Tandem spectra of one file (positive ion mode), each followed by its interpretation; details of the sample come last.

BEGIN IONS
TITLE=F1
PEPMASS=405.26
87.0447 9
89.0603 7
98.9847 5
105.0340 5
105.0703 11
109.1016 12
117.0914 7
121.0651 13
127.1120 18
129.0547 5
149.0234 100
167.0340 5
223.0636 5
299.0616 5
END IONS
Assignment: By mass alone: 127.1120 C8H15O+, 121.0651 C8H9O+, 117.0914 C6H13O2+, 109.1016 C8H13+, 105.0703 C8H9+, 89.0603 C4H9O2+, 87.0447 C4H7O2+. No formula scored well. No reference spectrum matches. It comes off at 1305 s.

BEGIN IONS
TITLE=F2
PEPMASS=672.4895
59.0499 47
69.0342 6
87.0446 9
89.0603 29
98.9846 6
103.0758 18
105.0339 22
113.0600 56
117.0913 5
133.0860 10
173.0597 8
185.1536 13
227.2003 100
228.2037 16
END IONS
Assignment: By mass alone: 117.0913 C6H13O2+, 113.0600 C6H9O2+, 103.0758 C5H11O2+, 89.0603 C4H9O2+, 87.0446 C4H7O2+, 69.0342 C4H5O+, 59.0499 C3H7O+. No formula scored well. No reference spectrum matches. It comes off at 1312 s.

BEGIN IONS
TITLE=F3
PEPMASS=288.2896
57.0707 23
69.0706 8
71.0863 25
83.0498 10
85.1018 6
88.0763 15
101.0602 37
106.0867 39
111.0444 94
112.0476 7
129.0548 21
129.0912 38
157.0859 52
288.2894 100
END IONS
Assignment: By mass alone: 106.0867 C4H12NO2+, 88.0763 C4H10NO+, 85.1018 C6H13+, 83.0498 C5H7O+, 71.0863 C5H11+, 69.0706 C5H9+. No formula scored well. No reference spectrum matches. It comes off at 1295 s.

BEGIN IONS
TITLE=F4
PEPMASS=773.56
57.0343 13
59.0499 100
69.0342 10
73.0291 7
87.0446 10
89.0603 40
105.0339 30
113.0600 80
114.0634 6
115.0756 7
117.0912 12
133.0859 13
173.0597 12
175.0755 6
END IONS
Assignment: By mass alone: 117.0912 C6H13O2+, 115.0756 C6H11O2+, 113.0600 C6H9O2+, 89.0603 C4H9O2+, 87.0446 C4H7O2+, 73.0291 C3H5O2+, 69.0342 C4H5O+, 59.0499 C3H7O+, 57.0343 C3H5O+. No formula scored well. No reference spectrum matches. It comes off at 1297 s.

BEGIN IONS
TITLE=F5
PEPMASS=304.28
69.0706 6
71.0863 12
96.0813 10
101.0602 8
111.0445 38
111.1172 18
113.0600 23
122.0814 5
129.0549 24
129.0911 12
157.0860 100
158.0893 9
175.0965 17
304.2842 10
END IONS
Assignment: By mass alone: 101.0602 C5H9O2+, 96.0813 C6H10N+, 71.0863 C5H11+, 69.0706 C5H9+. No formula scored well. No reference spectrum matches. It comes off at 1290 s.

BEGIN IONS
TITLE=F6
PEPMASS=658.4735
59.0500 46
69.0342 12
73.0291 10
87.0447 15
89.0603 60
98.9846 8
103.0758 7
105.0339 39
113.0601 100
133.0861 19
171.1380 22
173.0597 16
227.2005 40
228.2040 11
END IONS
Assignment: By mass alone: 113.0601 C6H9O2+, 103.0758 C5H11O2+, 89.0603 C4H9O2+, 87.0447 C4H7O2+, 73.0291 C3H5O2+, 69.0342 C4H5O+, 59.0500 C3H7O+. No formula scored well. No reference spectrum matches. It comes off at 1290 s.

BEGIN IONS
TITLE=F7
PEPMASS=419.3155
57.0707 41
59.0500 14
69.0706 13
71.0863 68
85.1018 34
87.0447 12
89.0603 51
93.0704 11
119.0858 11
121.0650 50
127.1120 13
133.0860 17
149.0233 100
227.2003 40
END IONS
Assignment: By mass alone: 127.1120 C8H15O+, 121.0650 C8H9O+, 119.0858 C9H11+, 93.0704 C7H9+, 89.0603 C4H9O2+, 87.0447 C4H7O2+, 85.1018 C6H13+, 71.0863 C5H11+, 69.0706 C5H9+, 59.0500 C3H7O+. No formula scored well. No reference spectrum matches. It comes off at 1309 s.

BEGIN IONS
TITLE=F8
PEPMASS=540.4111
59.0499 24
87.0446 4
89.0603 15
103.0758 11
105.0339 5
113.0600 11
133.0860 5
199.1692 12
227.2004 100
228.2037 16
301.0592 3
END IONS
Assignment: By mass alone: 113.0600 C6H9O2+, 103.0758 C5H11O2+, 89.0603 C4H9O2+, 59.0499 C3H7O+. No formula scored well. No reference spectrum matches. It comes off at 1308 s.

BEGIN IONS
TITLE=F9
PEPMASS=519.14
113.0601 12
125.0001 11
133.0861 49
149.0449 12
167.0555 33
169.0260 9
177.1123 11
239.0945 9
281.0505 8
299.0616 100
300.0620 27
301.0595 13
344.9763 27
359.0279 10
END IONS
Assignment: Likely siloxane background ion. It comes off at 1305 s.

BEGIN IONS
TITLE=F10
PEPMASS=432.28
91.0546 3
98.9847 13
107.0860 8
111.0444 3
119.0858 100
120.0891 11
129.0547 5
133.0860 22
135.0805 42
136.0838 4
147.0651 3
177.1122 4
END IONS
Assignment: By mass alone: 119.0858 C9H11+, 107.0860 C8H11+. No formula scored well. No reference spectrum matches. It comes off at 1308 s.

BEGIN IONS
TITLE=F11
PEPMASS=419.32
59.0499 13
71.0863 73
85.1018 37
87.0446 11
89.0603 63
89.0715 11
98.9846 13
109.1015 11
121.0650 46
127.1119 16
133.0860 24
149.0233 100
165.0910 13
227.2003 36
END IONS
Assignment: By mass alone: 127.1119 C8H15O+, 121.0650 C8H9O+, 109.1015 C8H13+, 89.0715 C3H9N2O+, 89.0603 C4H9O2+, 87.0446 C4H7O2+, 85.1018 C6H13+, 71.0863 C5H11+, 59.0499 C3H7O+. No formula scored well. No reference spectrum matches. It comes off at 1290 s.

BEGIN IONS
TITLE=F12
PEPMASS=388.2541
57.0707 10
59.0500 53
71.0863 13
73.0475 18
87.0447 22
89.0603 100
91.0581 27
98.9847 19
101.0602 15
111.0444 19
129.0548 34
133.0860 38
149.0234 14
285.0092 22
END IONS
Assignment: By mass alone: 129.0548 C6H9O3+, 111.0444 C6H7O2+, 101.0602 C5H9O2+, 89.0603 C4H9O2+, 87.0447 C4H7O2+, 71.0863 C5H11+, 59.0500 C3H7O+. No formula scored well. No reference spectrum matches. It comes off at 1295 s.

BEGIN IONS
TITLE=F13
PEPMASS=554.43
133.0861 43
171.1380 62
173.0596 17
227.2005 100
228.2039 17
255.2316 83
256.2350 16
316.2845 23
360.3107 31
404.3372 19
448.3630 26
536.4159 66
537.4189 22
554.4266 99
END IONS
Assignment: No formula scored well. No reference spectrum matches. It comes off at 1306 s.

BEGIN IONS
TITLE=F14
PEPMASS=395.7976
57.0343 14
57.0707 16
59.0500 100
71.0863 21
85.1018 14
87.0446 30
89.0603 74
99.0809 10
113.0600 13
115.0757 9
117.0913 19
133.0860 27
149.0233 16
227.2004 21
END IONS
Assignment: By mass alone: 117.0913 C6H13O2+, 115.0757 C6H11O2+, 113.0600 C6H9O2+, 99.0809 C6H11O+, 89.0603 C4H9O2+, 87.0446 C4H7O2+, 85.1018 C6H13+, 71.0863 C5H11+, 59.0500 C3H7O+, 57.0707 C4H9+, 57.0343 C3H5O+. No formula scored well. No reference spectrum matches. It comes off at 1295 s.

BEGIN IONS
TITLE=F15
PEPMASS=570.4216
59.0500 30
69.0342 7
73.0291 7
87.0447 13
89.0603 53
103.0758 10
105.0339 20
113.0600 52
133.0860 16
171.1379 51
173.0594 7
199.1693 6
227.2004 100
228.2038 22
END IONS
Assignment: By mass alone: 113.0600 C6H9O2+, 103.0758 C5H11O2+, 89.0603 C4H9O2+, 87.0447 C4H7O2+, 73.0291 C3H5O2+, 69.0342 C4H5O+, 59.0500 C3H7O+. No formula scored well. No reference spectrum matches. It comes off at 1305 s.

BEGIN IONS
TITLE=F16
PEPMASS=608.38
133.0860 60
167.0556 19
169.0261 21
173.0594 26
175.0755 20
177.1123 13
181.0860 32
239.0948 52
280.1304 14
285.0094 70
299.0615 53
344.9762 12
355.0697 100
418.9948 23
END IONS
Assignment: Likely siloxane background ion. It comes off at 1310 s.

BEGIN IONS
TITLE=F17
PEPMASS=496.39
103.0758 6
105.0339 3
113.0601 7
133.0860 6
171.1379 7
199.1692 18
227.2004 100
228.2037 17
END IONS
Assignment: By mass alone: 113.0601 C6H9O2+, 103.0758 C5H11O2+. No formula scored well. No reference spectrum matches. It comes off at 1298 s.

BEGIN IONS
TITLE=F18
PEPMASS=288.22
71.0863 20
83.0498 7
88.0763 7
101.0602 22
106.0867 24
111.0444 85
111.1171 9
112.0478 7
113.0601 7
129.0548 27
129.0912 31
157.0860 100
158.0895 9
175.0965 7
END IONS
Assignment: By mass alone: 111.1171 C8H15+, 88.0763 C4H10NO+, 83.0498 C5H7O+, 71.0863 C5H11+. No formula scored well. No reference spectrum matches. It comes off at 1292 s.

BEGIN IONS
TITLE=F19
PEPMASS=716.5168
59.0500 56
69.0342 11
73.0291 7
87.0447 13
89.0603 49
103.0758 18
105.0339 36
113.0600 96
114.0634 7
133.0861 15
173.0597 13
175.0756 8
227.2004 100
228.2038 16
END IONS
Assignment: By mass alone: 113.0600 C6H9O2+, 103.0758 C5H11O2+, 89.0603 C4H9O2+, 87.0447 C4H7O2+, 73.0291 C3H5O2+, 69.0342 C4H5O+, 59.0500 C3H7O+. No formula scored well. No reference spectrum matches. It comes off at 1309 s.

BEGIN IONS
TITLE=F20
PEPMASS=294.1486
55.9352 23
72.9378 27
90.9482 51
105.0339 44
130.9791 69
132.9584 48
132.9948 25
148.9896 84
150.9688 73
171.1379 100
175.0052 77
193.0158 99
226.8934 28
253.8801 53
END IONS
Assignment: No formula scored well. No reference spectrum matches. It comes off at 1310 s.

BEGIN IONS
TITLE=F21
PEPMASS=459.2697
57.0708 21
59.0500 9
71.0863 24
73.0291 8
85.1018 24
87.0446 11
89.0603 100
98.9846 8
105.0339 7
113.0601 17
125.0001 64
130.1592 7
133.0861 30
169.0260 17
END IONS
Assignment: By mass alone: 130.1592 C8H20N+, 113.0601 C6H9O2+, 89.0603 C4H9O2+, 87.0446 C4H7O2+, 85.1018 C6H13+, 73.0291 C3H5O2+, 71.0863 C5H11+, 59.0500 C3H7O+. No formula scored well. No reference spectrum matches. It comes off at 1311 s.

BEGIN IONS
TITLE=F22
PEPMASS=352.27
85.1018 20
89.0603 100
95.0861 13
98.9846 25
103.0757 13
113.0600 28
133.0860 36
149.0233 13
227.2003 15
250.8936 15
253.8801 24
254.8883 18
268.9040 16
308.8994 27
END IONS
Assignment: By mass alone: 113.0600 C6H9O2+, 103.0757 C5H11O2+, 95.0861 C7H11+, 89.0603 C4H9O2+, 85.1018 C6H13+. No formula scored well. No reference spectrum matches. It comes off at 1299 s.

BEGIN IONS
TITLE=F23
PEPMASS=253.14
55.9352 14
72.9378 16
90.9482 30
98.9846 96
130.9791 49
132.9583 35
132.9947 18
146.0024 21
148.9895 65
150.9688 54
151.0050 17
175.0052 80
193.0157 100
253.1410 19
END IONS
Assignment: No formula scored well. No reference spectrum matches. It comes off at 1312 s.

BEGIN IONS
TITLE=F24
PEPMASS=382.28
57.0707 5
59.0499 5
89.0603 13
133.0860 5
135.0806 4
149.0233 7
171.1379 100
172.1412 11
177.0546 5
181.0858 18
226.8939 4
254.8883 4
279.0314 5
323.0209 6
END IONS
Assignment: By mass alone: 89.0603 C4H9O2+, 59.0499 C3H7O+. No formula scored well. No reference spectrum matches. It comes off at 1298 s.

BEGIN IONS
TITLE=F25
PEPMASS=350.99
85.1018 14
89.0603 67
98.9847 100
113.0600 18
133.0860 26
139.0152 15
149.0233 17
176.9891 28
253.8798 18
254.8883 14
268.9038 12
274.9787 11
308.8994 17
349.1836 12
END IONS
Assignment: By mass alone: 113.0600 C6H9O2+, 89.0603 C4H9O2+, 85.1018 C6H13+. No formula scored well. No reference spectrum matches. It comes off at 1292 s.

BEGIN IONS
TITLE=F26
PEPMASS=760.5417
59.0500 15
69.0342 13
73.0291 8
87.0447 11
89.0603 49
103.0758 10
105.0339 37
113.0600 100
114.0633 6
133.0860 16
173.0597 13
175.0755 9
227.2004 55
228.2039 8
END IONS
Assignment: By mass alone: 113.0600 C6H9O2+, 103.0758 C5H11O2+, 89.0603 C4H9O2+, 87.0447 C4H7O2+, 73.0291 C3H5O2+, 69.0342 C4H5O+, 59.0500 C3H7O+. No formula scored well. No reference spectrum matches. It comes off at 1306 s.

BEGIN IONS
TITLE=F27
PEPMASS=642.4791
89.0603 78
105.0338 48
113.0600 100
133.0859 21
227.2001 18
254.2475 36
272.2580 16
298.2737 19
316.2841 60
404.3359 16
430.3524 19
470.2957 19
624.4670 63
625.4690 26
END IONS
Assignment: By mass alone: 113.0600 C6H9O2+, 89.0603 C4H9O2+. No formula scored well. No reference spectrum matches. It comes off at 1312 s.

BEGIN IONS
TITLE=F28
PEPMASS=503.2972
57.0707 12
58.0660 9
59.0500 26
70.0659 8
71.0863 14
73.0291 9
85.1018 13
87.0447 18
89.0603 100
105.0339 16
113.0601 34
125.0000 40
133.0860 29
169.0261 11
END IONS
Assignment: By mass alone: 113.0601 C6H9O2+, 89.0603 C4H9O2+, 87.0447 C4H7O2+, 85.1018 C6H13+, 73.0291 C3H5O2+, 71.0863 C5H11+, 70.0659 C4H8N+, 59.0500 C3H7O+, 58.0660 C3H8N+, 57.0707 C4H9+. No formula scored well. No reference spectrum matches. It comes off at 1313 s.

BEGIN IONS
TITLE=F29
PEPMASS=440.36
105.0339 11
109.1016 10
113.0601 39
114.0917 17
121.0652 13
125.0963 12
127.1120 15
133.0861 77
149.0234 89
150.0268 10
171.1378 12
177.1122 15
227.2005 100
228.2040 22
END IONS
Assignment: By mass alone: 127.1120 C8H15O+, 125.0963 C8H13O+, 121.0652 C8H9O+, 114.0917 C6H12NO+, 113.0601 C6H9O2+, 109.1016 C8H13+. No formula scored well. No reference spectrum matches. It comes off at 1311 s.

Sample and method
Organism or sample type: Theonella swinhoei
Mass spectrometer: Q Exactive
Run details: strain: yellow chemotype; material: whole sponge
Data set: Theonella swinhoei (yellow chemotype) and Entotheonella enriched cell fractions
